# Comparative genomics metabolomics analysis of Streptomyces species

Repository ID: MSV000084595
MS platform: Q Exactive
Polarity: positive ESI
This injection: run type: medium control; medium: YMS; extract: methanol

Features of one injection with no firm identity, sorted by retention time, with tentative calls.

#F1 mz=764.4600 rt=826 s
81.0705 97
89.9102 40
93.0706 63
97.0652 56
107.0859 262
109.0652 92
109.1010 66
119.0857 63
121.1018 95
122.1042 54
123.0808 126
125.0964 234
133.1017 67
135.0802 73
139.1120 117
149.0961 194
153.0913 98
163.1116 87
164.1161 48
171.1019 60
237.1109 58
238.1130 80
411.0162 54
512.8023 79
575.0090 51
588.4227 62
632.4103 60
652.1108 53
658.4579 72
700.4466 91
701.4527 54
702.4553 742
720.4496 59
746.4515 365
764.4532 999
Mass differences fit H2O to 746.4515, CH2O2 + H2O to 700.4466. By mass alone: 149.0961 C10H13O+, 125.0964 C8H13O+, 107.0859 C8H11+. Formula: undetermined. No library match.

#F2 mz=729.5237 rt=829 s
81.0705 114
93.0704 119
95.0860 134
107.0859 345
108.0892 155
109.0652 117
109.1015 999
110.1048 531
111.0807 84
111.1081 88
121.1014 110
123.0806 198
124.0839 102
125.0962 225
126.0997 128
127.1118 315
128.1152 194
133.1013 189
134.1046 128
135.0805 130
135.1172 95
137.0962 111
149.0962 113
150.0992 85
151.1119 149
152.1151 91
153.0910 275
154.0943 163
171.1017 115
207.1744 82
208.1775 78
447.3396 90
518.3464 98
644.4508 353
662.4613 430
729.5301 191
By mass alone: 127.1118 C8H15O+, 109.1015 C8H13+, 107.0859 C8H11+. Formula: undetermined. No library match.

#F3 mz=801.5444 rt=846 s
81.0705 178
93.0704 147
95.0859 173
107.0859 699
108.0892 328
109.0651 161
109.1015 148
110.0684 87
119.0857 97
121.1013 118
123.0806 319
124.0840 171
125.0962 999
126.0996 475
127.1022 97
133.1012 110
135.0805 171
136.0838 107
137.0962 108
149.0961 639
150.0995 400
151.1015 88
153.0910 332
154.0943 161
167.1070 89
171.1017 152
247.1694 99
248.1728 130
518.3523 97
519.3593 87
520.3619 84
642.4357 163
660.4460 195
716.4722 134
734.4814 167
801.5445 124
By mass alone: 149.0961 C10H13O+, 125.0962 C8H13O+, 107.0859 C8H11+. Formula: undetermined. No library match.

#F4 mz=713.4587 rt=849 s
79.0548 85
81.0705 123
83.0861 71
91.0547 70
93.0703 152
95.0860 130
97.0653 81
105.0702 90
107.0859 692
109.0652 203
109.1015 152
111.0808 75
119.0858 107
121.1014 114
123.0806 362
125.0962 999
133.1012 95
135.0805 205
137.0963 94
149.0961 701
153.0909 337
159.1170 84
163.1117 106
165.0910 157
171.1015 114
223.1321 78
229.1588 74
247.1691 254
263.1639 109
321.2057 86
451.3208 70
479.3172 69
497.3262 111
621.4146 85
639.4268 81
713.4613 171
By mass alone: 149.0961 C10H13O+, 125.0962 C8H13O+, 107.0859 C8H11+. Formula candidates: C37H65N2O11+ (score 0.26, explains 96%); C35H70O12P+ (score 0.23, explains 100%). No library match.

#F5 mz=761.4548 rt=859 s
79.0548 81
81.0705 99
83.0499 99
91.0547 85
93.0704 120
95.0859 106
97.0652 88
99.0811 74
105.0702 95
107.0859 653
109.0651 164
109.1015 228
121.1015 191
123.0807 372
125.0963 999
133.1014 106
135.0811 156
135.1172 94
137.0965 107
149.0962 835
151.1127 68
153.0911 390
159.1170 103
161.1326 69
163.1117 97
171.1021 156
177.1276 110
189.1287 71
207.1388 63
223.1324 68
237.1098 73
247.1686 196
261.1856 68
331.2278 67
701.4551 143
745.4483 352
By mass alone: 149.0962 C10H13O+, 125.0963 C8H13O+, 107.0859 C8H11+. Formula: undetermined. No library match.

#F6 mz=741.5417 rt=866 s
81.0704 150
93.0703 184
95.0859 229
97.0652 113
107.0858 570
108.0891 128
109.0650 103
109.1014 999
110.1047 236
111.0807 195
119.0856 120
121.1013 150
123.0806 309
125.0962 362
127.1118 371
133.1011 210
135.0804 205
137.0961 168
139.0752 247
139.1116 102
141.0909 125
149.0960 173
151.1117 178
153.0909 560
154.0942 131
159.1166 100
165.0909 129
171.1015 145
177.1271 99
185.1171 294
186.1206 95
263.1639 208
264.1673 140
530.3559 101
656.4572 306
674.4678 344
By mass alone: 127.1118 C8H15O+, 109.1014 C8H13+, 107.0858 C8H11+. Formula candidates: C42H78O8P+ (score 0.61, explains 96%); C44H73N2O7+ (score 0.13, explains 96%). Top candidate: [M+H]+ of C42H77O8P. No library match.

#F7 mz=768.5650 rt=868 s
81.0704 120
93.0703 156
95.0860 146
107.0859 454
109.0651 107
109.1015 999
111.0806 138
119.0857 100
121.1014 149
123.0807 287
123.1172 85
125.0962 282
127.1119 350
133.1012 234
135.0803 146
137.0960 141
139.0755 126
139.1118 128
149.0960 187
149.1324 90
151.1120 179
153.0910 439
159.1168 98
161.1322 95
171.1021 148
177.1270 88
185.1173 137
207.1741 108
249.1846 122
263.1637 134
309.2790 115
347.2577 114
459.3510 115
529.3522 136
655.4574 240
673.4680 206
By mass alone: 127.1119 C8H15O+, 109.1015 C8H13+, 107.0859 C8H11+. Formula: undetermined. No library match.

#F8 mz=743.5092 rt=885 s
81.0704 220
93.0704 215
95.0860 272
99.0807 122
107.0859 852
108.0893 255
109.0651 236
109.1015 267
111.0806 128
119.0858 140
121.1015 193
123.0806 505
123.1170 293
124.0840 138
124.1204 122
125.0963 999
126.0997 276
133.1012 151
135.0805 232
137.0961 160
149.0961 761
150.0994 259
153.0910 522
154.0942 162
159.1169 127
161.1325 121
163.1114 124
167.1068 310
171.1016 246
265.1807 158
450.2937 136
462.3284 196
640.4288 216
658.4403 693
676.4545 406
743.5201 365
By mass alone: 149.0961 C10H13O+, 125.0963 C8H13O+, 107.0859 C8H11+. Formula candidates: C44H71O9+ (score 0.70, explains 77%). Top candidate: [M+H]+ of C44H70O9. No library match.

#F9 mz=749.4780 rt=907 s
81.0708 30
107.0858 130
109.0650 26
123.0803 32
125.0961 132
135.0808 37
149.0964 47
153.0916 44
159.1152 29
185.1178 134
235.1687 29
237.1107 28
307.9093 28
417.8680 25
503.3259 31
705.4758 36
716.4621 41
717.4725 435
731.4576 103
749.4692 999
By mass alone: 149.0964 C10H13O+, 125.0961 C8H13O+, 107.0858 C8H11+. Formula: undetermined. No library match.

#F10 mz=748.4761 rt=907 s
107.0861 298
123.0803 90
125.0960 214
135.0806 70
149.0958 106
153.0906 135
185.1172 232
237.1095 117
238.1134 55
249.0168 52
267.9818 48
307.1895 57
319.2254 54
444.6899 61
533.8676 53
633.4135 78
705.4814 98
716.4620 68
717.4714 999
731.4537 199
By mass alone: 125.0960 C8H13O+, 123.0803 C8H11O+, 107.0861 C8H11+. Formula: undetermined. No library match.

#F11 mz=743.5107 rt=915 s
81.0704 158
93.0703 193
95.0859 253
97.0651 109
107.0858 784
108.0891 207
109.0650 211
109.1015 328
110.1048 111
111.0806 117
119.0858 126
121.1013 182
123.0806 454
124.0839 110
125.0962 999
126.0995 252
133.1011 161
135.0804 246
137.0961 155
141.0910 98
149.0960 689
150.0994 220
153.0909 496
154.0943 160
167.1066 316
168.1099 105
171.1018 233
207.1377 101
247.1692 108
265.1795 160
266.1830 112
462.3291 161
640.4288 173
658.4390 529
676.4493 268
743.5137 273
By mass alone: 149.0960 C10H13O+, 125.0962 C8H13O+, 107.0858 C8H11+. Formula: undetermined. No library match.

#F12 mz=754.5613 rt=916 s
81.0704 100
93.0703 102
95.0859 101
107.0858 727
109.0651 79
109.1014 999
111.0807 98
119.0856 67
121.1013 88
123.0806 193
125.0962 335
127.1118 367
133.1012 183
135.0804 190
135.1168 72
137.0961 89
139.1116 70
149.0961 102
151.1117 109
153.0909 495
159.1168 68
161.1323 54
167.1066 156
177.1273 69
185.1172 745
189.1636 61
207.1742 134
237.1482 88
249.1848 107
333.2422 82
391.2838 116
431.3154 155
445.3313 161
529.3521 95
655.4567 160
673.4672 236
By mass alone: 127.1118 C8H15O+, 109.1014 C8H13+, 107.0858 C8H11+. Formula candidates: C46H76NO7+ (score 0.81, explains 95%). Top candidate: [M+H]+ of C46H75NO7. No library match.

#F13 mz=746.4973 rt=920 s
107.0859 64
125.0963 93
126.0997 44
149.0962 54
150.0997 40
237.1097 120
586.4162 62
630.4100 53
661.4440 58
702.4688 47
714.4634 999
By mass alone: 149.0962 C10H13O+, 125.0963 C8H13O+, 107.0859 C8H11+. Formula: undetermined. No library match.

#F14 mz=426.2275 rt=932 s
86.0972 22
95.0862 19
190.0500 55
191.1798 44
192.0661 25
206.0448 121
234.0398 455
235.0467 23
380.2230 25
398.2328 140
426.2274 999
Mass differences fit CO to 398.2328. [M+H]+ of C25H31NO5; a weak lead is Saccharoquinoline, CC1(C)CCCC2(C)C1CCC1(C)Oc3c(O)c(O)c4nc(C(=O)O)ccc4c3CC12 or something close to it. (p = 0.52).
Chance of each structure for C25H31NO5 [M+H]+: Saccharoquinoline, CC1(C)CCCC2(C)C1CCC1(C)Oc3c(O)c(O)c4nc(C(=O)O)ccc4c3CC12 (33%); not listed (67%)

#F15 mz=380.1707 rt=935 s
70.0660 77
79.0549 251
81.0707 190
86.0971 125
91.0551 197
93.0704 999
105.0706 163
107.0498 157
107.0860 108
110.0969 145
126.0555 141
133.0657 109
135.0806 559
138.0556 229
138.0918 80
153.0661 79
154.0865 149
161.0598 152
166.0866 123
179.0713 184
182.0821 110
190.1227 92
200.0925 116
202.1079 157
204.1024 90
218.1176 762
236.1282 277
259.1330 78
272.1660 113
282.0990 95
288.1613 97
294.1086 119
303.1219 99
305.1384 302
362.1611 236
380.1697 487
Mass differences fit H2O to 362.1611, C2H5NO2 to 305.1384, C6H10O5 to 218.1176. Ion C19H26NO7+, likely [M+H]+ of C19H25NO7; structure open. (p = 0.76)

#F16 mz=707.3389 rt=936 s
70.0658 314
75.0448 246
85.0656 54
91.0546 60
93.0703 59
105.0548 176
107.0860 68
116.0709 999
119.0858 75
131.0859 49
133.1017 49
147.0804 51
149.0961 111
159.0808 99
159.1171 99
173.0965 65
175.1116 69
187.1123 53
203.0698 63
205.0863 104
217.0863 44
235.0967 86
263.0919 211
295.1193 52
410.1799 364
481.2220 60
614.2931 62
By mass alone: 149.0961 C10H13O+, 116.0709 C5H10NO2+, 105.0548 C4H9O3+. Formula: undetermined. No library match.
